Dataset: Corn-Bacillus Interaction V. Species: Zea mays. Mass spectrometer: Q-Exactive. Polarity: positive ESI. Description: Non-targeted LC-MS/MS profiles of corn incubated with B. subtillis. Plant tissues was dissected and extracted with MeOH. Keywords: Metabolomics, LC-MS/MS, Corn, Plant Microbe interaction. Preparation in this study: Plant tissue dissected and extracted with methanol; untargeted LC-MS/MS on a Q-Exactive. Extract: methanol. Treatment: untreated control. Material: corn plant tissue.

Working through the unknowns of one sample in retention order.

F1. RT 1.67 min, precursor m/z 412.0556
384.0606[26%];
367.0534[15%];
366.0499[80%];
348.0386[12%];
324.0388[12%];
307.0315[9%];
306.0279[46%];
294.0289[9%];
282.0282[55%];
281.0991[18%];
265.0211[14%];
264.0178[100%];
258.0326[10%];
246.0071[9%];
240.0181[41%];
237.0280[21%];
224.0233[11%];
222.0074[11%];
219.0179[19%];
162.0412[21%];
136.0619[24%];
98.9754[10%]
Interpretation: Precursor loses CO to 384.0606, CH2O2 to 366.0499, CH2O2 + H2O to 348.0386. Candidate ion formulas, none certain: C14H14N5O8S+, score 0.55. The first would be C14H13N5O8S as [M+H]+. Under C14H14N5O8S+: assigned ions: 384.0606 C13H14N5O7S+, 366.0499 C13H12N5O6S+, 348.0386 C13H10N5O5S+, 324.0388 C11H10N5O5S+, 306.0279 C10H12NO8S+, 258.0326 C12H8N3O2S+, 162.0412 C6H4N5O+, 136.0619 C5H6N5+, 98.9754 H3O4S+.

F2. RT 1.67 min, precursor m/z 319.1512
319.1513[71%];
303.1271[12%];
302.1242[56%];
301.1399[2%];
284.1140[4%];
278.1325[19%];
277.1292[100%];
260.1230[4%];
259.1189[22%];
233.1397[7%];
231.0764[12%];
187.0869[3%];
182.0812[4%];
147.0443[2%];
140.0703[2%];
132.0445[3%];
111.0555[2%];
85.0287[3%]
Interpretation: Tentative composition C14H19N6O3+.
Assigned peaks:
319.1513: C14H19N6O3+ precursor
302.1242: C14H16N5O3+
277.1292: C13H17N4O3+
259.1189: C13H15N4O2+
233.1397: C12H17N4O+
231.0764: C12H11N2O3+
182.0812: C9H12NO3+

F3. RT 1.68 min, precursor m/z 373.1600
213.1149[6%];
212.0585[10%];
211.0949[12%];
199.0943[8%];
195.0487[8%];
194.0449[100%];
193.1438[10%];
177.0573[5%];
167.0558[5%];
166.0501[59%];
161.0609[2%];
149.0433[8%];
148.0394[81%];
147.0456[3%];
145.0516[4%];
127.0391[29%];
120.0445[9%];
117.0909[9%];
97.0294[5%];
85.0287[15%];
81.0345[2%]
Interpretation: Fragments with one fitting formula: 127.0391 C6H7O3+, 117.0909 C6H13O2+, 85.0287 C4H5O2+.

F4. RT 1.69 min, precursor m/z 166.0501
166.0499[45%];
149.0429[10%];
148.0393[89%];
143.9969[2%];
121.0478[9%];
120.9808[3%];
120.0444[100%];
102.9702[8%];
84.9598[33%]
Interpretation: Tentative composition C8H8NO3+.
Assigned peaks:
166.0499: C8H8NO3+ precursor
148.0393: C8H6NO2+
120.0444: C7H6NO+
Ranked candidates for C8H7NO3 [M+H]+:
Coixol, COc1ccc2nc(O)oc2c1 (17%)
none of these (83%)

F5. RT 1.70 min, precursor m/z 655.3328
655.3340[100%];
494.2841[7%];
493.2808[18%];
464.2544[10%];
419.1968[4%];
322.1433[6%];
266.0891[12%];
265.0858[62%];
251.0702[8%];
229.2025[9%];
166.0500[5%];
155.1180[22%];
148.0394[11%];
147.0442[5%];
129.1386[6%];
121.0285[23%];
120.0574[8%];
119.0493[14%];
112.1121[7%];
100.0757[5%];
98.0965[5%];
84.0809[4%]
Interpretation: Ion C34H47N4O9+, likely [M+H]+ of C34H46N4O9; structure open.
Assigned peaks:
655.3340: C34H47N4O9+ precursor
493.2808: C28H37N4O4+
464.2544: C27H34N3O4+
419.1968: C25H27N2O4+
322.1433: C20H20NO3+
265.0858: C17H13O3+
251.0702: C16H11O3+
229.2025: C11H25N4O+
166.0500: C8H8NO3+
155.1180: C8H15N2O+
148.0394: C8H6NO2+
147.0442: C9H7O2+
129.1386: C7H17N2+
121.0285: C7H5O2+
120.0574: C8H8O+•
119.0493: C8H7O+
112.1121: C7H14N+
100.0757: C5H10NO+
98.0965: C6H12N+
84.0809: C5H10N+

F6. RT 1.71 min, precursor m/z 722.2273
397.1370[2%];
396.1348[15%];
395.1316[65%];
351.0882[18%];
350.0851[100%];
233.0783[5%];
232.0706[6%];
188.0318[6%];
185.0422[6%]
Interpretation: Tentative composition C31H41NNaO17+.
Assigned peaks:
395.1316: C17H24NaO9+
350.0851: C14H17NNaO8+
233.0783: C11H14NaO4+
188.0318: C8H7NNaO3+
185.0422: C6H10NaO5+

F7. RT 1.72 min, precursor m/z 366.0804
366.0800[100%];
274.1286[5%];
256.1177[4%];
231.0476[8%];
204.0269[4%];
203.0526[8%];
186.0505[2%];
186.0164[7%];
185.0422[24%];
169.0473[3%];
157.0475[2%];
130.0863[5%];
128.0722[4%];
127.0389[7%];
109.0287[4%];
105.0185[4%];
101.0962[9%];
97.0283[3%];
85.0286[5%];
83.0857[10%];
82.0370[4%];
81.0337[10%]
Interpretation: Ion C14H17NNaO9+, likely [M+Na]+ of C14H17NO9; structure open. A better scan would help confirm this.
Assigned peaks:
366.0800: C14H17NNaO9+ precursor
231.0476: C7H12NaO7+
204.0269: C8H7NNaO4+
203.0526: C6H12NaO6+
186.0164: C8H5NNaO3+
185.0422: C6H10NaO5+
169.0473: C6H10NaO4+
157.0475: C5H10NaO4+
130.0863: C6H12NO2+
127.0389: C6H7O3+
109.0287: C6H5O2+
105.0185: C3H5O4+
101.0962: C6H13O+
97.0283: C5H5O2+
85.0286: C4H5O2+
83.0857: C6H11+
81.0337: C5H5O+

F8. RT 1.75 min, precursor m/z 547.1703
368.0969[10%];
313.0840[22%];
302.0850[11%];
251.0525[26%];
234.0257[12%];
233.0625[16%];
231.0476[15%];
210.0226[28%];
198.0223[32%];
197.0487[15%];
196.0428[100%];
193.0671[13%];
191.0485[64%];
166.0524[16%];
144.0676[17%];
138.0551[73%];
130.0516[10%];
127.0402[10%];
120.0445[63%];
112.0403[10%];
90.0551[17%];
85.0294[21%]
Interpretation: Tentative composition C21H31N4O11S+.
Assigned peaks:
302.0850: C16H16NO3S+
251.0525: C16H11OS+
231.0476: C13H11O2S+
210.0226: C9H8NO3S+
198.0223: C8H8NO3S+
196.0428: C9H10NO2S+
193.0671: C9H11N3S+•
144.0676: C9H8N2+•
138.0551: C7H8NO2+
120.0445: C7H6NO+
112.0403: C5H6NO2+
90.0551: C3H8NO2+
85.0294: C4H5O2+

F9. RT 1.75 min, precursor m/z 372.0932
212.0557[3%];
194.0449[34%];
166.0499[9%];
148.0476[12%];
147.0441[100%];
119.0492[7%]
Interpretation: Tentative composition C15H18NO10+.
Assigned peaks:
194.0449: C9H8NO4+
166.0499: C8H8NO3+
147.0441: C9H7O2+
119.0492: C8H7O+
Ranked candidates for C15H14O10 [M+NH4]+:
O=C(O)CC(O)(C(=O)O)C(OC(=O)C=Cc1ccc(O)cc1)C(=O)O (30%)
none of these (70%)

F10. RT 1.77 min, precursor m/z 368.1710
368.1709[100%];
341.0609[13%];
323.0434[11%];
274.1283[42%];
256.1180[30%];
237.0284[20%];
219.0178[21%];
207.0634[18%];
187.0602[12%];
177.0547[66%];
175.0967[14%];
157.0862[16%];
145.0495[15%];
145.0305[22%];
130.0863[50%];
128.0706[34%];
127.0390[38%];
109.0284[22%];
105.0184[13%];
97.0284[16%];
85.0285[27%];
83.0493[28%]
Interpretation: Tentative composition C18H26NO7+. A better scan would help confirm this.
Assigned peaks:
368.1709: C18H26NO7+ precursor
274.1283: C12H20NO6+
256.1180: C12H18NO5+
187.0602: C8H11O5+
177.0547: C10H9O3+
175.0967: C8H15O4+
157.0862: C8H13O3+
145.0495: C6H9O4+
130.0863: C6H12NO2+
128.0706: C6H10NO2+
127.0390: C6H7O3+
109.0284: C6H5O2+
105.0184: C3H5O4+
97.0284: C5H5O2+
85.0285: C4H5O2+
83.0493: C5H7O+

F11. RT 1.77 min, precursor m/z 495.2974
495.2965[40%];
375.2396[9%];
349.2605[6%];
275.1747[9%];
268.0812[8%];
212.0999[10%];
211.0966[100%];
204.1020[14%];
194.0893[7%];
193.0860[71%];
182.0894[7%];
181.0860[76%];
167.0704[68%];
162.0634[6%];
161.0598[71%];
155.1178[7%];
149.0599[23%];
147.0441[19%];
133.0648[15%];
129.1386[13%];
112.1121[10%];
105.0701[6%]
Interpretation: Tentatively O=C1CC(c2ccc(O)cc2)NCCCNCCCCN(C(=O)C=Cc2ccc(O)cc2)CCCN1 or a related isomer (C28H38N4O4, [M+H]+).
Assigned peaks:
495.2965: C28H39N4O4+ precursor
375.2396: C20H31N4O3+
349.2605: C19H33N4O2+
275.1747: C16H23N2O2+
211.0966: C11H15O4+
204.1020: C12H14NO2+
193.0860: C11H13O3+
181.0860: C10H13O3+
167.0704: C9H11O3+
161.0598: C10H9O2+
155.1178: C8H15N2O+
149.0599: C9H9O2+
147.0441: C9H7O2+
133.0648: C9H9O+
129.1386: C7H17N2+
112.1121: C7H14N+
105.0701: C8H9+
Ranked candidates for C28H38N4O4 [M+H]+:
O=C1CC(c2ccc(O)cc2)NCCCNCCCCN(C(=O)C=Cc2ccc(O)cc2)CCCN1 (29%)
none of these (71%)

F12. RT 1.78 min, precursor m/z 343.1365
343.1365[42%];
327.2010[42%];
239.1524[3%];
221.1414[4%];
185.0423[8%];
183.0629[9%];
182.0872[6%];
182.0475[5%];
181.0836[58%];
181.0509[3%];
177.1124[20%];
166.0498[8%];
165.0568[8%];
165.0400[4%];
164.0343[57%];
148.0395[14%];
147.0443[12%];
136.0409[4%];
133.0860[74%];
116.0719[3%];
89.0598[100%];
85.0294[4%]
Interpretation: Precursor loses C6H10O5 to 181.0836. Fragments with one fitting formula: 133.0860 C6H13O3+, 89.0598 C4H9O2+. Possible markers: 133.0860 (polyethylene glycol unit), 89.0598 (polyethylene glycol unit).

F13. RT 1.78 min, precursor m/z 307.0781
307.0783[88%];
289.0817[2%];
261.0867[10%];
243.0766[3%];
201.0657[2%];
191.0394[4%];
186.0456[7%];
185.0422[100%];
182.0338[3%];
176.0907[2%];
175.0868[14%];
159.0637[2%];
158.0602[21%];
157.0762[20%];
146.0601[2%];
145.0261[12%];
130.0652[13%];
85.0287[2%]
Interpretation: Tentatively Benzoyl-beta-D-glucoside, O=C(OC1OC(CO)C(O)C(O)C1O)c1ccccc1 or a related isomer (C13H16O7, [M+Na]+). Likely class: Organooxygen compounds. Another ion of the same compound would help confirm this.
Assigned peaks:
307.0783: C13H16NaO7+ precursor
185.0422: C6H10NaO5+
145.0261: C7H6NaO2+

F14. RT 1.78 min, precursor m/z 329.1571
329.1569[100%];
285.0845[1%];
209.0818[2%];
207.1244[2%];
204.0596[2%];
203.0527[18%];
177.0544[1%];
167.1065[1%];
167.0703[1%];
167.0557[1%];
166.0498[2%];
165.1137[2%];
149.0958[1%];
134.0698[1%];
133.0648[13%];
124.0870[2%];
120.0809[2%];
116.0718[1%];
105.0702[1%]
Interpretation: Fragments with one fitting formula: 165.1137 C8H13N4+, 124.0870 C6H10N3+, 120.0809 C8H10N+, 105.0702 C8H9+. Candidate ion formulas, none certain: C14H26NaO7+, score 0.16.

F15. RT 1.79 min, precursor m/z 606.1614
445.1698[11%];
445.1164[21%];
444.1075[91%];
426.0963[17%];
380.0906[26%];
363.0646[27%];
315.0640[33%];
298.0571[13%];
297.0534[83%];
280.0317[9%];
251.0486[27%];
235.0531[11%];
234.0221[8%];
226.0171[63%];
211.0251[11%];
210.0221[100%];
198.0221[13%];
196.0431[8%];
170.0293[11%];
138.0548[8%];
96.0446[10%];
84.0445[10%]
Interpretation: Tentative composition C23H32N3O14S+. A better scan would help confirm this.
Assigned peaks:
445.1698: C20H29O11+
445.1164: C19H25O10S+
444.1075: C17H22N3O9S+
426.0963: C17H20N3O8S+
380.0906: C16H18N3O6S+
363.0646: C16H15N2O6S+
235.0531: C11H11N2O2S+
234.0221: C11H8NO3S+
226.0171: C9H8NO4S+
210.0221: C9H8NO3S+
198.0221: C8H8NO3S+
196.0431: C9H10NO2S+
170.0293: C3H8NO7+
138.0548: C7H8NO2+
96.0446: C5H6NO+
84.0445: C4H6NO+
